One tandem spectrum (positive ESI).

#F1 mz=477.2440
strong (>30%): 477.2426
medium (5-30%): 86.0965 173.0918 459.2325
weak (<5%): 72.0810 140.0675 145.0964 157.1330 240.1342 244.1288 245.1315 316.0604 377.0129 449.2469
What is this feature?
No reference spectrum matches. No confident formula. Neutral losses: H2O to 459.2325. Low-mass fragments fit 173.0918 C7H13N2O3+, 145.0964 C6H13N2O2+, 86.0965 C5H12N+, 72.0810 C4H10N+. Elutes at 0.7 min.

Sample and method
Source: Rattus norvegicus
Instrument: maXis
Study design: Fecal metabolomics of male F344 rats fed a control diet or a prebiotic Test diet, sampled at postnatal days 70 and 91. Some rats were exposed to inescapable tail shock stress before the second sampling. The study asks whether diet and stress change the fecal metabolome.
Material: feces
Method: C18 reverse-phase LC-MS/MS, positive polarity
Data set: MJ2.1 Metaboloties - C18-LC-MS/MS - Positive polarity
